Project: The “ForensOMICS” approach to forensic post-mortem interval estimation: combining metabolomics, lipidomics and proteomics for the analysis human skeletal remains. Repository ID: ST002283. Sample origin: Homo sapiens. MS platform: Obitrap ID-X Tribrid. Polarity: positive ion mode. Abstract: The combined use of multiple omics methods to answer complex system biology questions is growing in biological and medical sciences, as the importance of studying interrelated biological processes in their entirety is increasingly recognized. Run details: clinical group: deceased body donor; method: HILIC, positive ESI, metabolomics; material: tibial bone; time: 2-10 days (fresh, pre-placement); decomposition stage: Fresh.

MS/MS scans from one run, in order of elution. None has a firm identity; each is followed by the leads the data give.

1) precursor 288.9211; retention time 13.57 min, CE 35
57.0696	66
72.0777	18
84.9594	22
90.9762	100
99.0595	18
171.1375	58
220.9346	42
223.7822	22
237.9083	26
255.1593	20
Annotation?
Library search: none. No formula scored well.

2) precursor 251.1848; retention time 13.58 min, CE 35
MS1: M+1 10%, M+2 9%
54.9882	12
55.0539	12	C4H7+
59.0488	100	C3H7O+
98.9837	73
What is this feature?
Best ion formula, uncertain: C12H27O5+. Estimated probability 0.62.
Structure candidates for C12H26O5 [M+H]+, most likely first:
  Tetrapropylene glycol, CC(O)COC(C)COC(C)COC(C)CO, p=26%
  CC(O)COC(C)COCC(C)OCC(C)O, p=3%
  other, p=71%

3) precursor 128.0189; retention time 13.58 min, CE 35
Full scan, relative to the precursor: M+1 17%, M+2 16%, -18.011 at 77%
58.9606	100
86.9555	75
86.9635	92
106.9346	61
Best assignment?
Reads as inorganic or metal-containing ion. Estimated probability 0.65.

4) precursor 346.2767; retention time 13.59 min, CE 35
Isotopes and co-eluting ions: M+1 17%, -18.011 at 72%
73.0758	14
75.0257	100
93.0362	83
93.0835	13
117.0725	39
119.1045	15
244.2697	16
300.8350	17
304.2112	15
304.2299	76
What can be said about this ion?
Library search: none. Candidate ion formulas, none certain: C19H40NO2S+ (score 0.16, explains 60%). Mass differences fit C3H6 to 304.2299.

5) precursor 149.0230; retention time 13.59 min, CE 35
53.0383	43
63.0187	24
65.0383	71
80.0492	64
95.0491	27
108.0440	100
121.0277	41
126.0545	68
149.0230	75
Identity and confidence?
The ion is C8H5O3+. The spectrum may be mixed.

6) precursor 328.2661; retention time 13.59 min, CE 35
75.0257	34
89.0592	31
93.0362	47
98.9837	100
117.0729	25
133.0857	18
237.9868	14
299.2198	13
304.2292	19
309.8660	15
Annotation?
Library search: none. No formula scored well. The spectrum may be mixed.

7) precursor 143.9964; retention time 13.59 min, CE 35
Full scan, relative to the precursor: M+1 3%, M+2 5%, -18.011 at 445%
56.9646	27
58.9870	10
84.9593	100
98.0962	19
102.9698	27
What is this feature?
Reads as inorganic or metal-containing ion. Estimated probability 0.80.

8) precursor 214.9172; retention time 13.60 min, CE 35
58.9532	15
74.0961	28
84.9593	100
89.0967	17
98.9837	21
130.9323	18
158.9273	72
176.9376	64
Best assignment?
Reads as inorganic or metal-containing ion. Estimated probability 0.80.

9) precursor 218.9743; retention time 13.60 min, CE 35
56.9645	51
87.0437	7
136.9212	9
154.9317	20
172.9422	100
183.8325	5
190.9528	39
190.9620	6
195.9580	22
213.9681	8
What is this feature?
Reads as inorganic or metal-containing ion. Estimated probability 0.80.

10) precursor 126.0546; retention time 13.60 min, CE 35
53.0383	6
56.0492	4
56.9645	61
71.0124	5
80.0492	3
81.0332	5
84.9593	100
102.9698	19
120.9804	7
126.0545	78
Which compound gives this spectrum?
The ion is C6H8NO2+. Some main peaks are unassigned, so the spectrum may be mixed. The spectrum may be mixed.

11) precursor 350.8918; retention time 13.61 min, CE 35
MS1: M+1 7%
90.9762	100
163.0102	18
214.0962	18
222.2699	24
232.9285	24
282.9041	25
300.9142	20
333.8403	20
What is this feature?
Reads as inorganic or metal-containing ion. Estimated probability 0.80.

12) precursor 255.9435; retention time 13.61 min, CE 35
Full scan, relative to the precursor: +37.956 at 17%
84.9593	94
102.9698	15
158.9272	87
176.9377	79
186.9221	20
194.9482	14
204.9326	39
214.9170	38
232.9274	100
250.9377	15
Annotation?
Reads as inorganic or metal-containing ion. Estimated probability 0.80.

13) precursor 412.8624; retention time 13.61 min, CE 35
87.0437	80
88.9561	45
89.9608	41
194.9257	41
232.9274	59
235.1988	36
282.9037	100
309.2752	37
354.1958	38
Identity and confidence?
Reads as inorganic or metal-containing ion. A better scan would help confirm this. Estimated probability 0.78.

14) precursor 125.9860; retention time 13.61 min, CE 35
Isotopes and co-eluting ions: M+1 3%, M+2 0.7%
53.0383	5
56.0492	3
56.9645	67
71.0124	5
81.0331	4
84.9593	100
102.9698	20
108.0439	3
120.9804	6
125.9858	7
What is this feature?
Likely calcium adduct ion: CaC3H4NO2+. Estimated probability 0.65.

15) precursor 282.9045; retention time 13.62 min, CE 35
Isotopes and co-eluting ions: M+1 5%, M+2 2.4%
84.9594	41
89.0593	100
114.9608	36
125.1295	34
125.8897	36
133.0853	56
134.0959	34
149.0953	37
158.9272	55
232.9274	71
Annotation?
Reads as inorganic or metal-containing ion. A better scan would help confirm this. Estimated probability 0.78.

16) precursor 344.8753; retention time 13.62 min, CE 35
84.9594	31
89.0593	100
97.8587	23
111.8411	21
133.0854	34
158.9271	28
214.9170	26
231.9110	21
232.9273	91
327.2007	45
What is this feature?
Reads as inorganic or metal-containing ion. A better scan would help confirm this. Estimated probability 0.78. The spectrum may be mixed.

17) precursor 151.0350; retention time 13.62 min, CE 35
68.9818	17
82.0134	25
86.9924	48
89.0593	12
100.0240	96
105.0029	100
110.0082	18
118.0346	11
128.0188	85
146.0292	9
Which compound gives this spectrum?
Likely magnesium adduct ion: MgC5H7N2O2+. Estimated probability 0.79. The spectrum may be mixed.

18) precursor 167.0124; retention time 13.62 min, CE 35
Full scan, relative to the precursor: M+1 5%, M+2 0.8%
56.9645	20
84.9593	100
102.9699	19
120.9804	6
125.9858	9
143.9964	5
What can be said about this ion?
Reads as inorganic or metal-containing ion. Estimated probability 0.80.

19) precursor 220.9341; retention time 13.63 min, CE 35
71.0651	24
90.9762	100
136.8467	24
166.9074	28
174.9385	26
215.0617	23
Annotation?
Reads as inorganic or metal-containing ion. Estimated probability 0.65.

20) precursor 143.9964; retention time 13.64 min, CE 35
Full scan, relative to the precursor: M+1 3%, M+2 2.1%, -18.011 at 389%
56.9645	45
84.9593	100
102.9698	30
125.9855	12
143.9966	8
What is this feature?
Reads as inorganic or metal-containing ion. Estimated probability 0.80.

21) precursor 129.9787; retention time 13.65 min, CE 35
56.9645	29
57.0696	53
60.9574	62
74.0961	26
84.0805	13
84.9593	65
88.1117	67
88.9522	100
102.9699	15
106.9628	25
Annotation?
Reads as inorganic or metal-containing ion. Estimated probability 0.80. The spectrum may be mixed.

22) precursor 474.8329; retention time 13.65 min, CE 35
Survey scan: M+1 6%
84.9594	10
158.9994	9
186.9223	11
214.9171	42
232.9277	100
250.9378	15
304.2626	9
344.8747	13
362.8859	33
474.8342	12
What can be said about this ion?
Reads as inorganic or metal-containing ion. Estimated probability 0.80.

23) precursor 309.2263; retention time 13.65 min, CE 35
59.0488	100	C3H7O+
112.9898	23
173.1020	23
223.7829	23
What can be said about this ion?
[M+H]+ of C15H32O6; best candidate, uncertain: PPG (5), CC(O)COC(C)COC(C)COC(C)COC(C)CO. Estimated probability 0.51.
Structure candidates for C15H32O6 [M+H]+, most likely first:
  PPG (5), CC(O)COC(C)COC(C)COC(C)COC(C)CO, p=51%
  other, p=49%

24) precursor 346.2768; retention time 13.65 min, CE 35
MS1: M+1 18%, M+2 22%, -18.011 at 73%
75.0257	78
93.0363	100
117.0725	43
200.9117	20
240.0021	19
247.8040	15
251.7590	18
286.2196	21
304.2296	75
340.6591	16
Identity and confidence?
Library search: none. Candidate ion formulas, none certain: C19H40NO2S+ (score 0.20, explains 51%). Mass differences fit C3H6 to 304.2296.

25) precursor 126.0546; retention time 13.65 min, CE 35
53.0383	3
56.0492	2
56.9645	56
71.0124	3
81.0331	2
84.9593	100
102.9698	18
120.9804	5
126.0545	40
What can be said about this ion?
The ion is C6H8NO2+. A better scan would help confirm this. Some main peaks are unassigned, so the spectrum may be mixed. The spectrum may be mixed.

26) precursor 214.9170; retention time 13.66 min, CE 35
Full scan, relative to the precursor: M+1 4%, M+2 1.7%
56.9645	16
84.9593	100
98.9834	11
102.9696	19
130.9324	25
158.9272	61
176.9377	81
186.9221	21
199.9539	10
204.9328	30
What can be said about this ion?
Reads as inorganic or metal-containing ion. Estimated probability 0.80.

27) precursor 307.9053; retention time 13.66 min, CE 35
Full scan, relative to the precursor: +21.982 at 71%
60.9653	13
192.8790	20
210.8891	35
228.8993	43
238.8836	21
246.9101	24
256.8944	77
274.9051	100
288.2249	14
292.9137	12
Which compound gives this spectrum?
Reads as inorganic or metal-containing ion. Estimated probability 0.80.

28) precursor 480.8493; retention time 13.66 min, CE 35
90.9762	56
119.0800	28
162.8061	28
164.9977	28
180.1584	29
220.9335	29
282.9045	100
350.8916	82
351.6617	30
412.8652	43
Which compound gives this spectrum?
Reads as inorganic or metal-containing ion. Estimated probability 0.65.

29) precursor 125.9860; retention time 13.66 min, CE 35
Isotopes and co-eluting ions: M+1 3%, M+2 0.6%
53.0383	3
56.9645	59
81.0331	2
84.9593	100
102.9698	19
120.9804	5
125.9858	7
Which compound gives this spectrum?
Likely calcium adduct ion: CaC3H4NO2+. Estimated probability 0.65.

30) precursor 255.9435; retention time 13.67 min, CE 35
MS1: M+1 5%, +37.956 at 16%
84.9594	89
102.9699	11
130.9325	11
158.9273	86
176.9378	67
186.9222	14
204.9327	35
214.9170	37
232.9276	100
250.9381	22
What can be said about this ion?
Reads as inorganic or metal-containing ion. Estimated probability 0.80.
